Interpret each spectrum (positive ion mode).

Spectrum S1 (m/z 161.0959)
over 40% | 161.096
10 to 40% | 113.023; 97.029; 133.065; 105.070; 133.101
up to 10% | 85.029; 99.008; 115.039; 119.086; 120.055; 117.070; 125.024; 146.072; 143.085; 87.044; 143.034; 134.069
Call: Ion formula C11H13O+; adduct and structure open. RT 5 s.

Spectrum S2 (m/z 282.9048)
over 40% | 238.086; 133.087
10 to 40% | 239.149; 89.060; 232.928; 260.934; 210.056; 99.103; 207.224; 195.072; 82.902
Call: Not annotated. RT 33 s.

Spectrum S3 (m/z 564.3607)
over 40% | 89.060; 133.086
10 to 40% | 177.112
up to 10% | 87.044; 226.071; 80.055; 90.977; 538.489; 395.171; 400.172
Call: Likely dodecaethylene glycol, OCCOCCOCCOCCOCCOCCOCCOCCOCCOCCOCCOCCO (C24H50O13, [M+NH4]+). Class: Organooxygen compounds. Estimated probability 0.79. RT 71 s.
Structure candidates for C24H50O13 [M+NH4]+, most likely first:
  dodecaethylene glycol, OCCOCCOCCOCCOCCOCCOCCOCCOCCOCCOCCOCCO, p=79%
  something else, p=21%
Assigned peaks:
  m/z 226.071 C10H12NO5+
  m/z 177.112 C8H17O4+ (piece *CCOCCOCCOCCO)
  m/z 133.086 C6H13O3+ (piece *CCOCCOCCO)
  m/z 89.060 C4H9O2+ (piece *CCOCCO)
  m/z 87.044 C4H7O2+

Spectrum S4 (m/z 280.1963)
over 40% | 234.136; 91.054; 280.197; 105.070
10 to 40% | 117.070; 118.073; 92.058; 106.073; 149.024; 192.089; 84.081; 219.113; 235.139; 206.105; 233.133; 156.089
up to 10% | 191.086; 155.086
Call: No confident match or formula. RT 98 s.

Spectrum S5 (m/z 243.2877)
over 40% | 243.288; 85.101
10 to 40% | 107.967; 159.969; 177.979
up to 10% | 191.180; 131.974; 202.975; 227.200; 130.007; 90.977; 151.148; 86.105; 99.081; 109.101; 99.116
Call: Ion formula C16H36N+; adduct and structure open. The selected precursor is its M+1 isotope peak. RT 123 s.

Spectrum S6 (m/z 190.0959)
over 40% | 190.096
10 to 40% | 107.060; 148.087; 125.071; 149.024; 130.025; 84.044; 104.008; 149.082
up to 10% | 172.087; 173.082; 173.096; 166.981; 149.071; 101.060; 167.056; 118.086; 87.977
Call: No annotation. RT 127 s.

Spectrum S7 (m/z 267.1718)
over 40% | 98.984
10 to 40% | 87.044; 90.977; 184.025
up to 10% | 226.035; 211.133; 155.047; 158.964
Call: [M+H]+ of C12H27O4P; probably Tributyl phosphate, CCCCOP(=O)(OCCCC)OCCCC or a near isomer. Class: Organic phosphoric acids and derivatives. Estimated probability 0.84. RT 134 s.
Structure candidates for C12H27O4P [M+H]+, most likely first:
  Tributyl phosphate, CCCCOP(=O)(OCCCC)OCCCC, p=46%
  something else, p=54%
Assigned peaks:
  m/z 155.047 C4H12O4P+
  m/z 98.984 H4O4P+

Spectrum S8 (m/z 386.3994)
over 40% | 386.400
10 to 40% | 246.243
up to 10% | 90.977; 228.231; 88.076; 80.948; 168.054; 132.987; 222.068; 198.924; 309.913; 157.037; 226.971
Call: Ion formula C24H52NO2+; adduct and structure open. This scan alone may not settle the call. Estimated probability 0.97. RT 142 s.
Structure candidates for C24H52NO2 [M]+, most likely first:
  didecyl-bis(2-hydroxyethyl)azanium, CCCCCCCCCC[N+](CCO)(CCO)CCCCCCCCCC, p=30%
  didecyl-(2,3-dihydroxypropyl)-methylazanium, CCCCCCCCCC[N+](C)(CCCCCCCCCC)CC(O)CO, p=6%
  something else, p=64%
Assigned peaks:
  m/z 386.400 C24H52NO2+ precursor
  m/z 246.243 C14H32NO2+
  m/z 228.231 C14H30NO+
  m/z 88.076 C4H10NO+

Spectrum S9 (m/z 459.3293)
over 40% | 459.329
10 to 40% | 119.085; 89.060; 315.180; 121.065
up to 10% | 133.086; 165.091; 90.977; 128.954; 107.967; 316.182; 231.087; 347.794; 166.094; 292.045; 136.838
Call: Tentatively CCCCCCCCCCCOCCOCCOCCOCCOCCOCCO or a related isomer (C23H48O7, [M+Na]+). Class: Organooxygen compounds. This ion alone may not settle the call. Estimated probability 0.59. RT 143 s.
Assigned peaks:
  m/z 459.329 C23H48NaO7+ precursor
  m/z 165.091 C10H13O2+
  m/z 133.086 C6H13O3+
  m/z 121.065 C8H9O+
  m/z 119.085 C9H11+
  m/z 89.060 C4H9O2+

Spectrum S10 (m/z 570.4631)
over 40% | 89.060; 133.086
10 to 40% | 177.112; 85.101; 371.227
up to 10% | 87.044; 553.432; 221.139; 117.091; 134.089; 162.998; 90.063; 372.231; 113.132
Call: Unassigned. RT 150 s.

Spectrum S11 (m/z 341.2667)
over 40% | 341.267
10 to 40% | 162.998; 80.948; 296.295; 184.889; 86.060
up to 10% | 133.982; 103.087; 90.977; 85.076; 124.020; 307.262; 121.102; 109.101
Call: Ion formula C18H38NaO4+; adduct and structure open. This ion alone may not settle the call. Much of the strong signal is not assigned to this ion. RT 152 s.

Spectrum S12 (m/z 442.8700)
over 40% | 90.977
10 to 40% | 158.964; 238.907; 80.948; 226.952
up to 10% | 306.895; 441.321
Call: Reads as inorganic or metal-containing ion. Estimated probability 0.80. RT 173 s.

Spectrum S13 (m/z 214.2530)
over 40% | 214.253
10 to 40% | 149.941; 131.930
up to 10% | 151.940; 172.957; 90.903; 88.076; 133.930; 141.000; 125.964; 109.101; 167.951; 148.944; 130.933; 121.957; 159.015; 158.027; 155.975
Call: Best ion formula, uncertain: C14H32N+. RT 176 s.

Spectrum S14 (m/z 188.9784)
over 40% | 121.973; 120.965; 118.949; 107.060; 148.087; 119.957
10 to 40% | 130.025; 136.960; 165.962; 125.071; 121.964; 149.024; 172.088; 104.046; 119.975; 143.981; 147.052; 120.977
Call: Formula candidates: C5H5N2O2S2+ 0.49. RT 179 s.

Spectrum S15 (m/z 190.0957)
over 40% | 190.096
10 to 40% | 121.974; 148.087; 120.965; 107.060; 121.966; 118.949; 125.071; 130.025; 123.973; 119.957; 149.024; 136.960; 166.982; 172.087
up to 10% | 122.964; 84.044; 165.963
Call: Unknown. RT 180 s.

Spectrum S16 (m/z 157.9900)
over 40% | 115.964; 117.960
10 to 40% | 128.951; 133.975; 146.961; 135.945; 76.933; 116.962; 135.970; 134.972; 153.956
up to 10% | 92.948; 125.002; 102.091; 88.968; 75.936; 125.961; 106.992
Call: Reads as inorganic or metal-containing ion. Estimated probability 0.80. RT 187 s.

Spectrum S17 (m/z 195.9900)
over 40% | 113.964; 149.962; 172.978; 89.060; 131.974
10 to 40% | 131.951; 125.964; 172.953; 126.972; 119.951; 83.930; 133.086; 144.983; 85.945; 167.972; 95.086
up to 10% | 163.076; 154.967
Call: Reads as inorganic or metal-containing ion. Estimated probability 0.80. RT 228 s.

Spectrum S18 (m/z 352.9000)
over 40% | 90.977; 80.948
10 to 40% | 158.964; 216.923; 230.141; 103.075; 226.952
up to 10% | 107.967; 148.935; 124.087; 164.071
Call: Reads as inorganic or metal-containing ion. Estimated probability 0.80. RT 327 s.

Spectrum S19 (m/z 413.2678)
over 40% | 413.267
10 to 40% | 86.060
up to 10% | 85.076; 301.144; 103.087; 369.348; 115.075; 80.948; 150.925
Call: Formula candidates: C18H41N2O6S+ 0.17. RT 343 s.

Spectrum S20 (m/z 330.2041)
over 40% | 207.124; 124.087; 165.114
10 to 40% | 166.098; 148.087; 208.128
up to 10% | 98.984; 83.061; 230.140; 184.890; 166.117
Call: Unknown. RT 350 s.

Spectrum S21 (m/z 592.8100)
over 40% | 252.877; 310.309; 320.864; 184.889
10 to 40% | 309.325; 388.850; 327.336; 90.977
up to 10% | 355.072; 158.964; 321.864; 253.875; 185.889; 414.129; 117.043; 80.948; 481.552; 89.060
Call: Reads as inorganic or metal-containing ion. Estimated probability 0.80. RT 350 s.

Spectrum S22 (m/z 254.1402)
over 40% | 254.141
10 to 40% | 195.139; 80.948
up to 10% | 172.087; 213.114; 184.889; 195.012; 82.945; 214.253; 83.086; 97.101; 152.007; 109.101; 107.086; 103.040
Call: No annotation. RT 355 s.

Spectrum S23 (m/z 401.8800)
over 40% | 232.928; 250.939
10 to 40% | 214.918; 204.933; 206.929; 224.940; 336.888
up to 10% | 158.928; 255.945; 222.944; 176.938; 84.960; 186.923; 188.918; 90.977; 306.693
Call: Reads as inorganic or metal-containing ion. Estimated probability 0.80. RT 369 s.

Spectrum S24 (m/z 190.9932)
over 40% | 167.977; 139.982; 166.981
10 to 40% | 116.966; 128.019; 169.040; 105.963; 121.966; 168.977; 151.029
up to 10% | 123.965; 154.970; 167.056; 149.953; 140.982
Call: Reads as inorganic or metal-containing ion. Estimated probability 0.80. RT 400 s.

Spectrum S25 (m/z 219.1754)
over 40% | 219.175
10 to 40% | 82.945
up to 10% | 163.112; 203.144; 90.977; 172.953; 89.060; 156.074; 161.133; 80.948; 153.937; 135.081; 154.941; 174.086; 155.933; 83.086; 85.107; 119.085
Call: Ion formula C15H23O+; adduct and structure open. RT 535 s.

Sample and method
Instrument: Q Exactive
Study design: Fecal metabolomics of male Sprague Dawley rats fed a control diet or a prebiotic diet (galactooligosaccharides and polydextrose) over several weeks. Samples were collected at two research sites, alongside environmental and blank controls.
Run type: blank
Title: ONR RatStudy
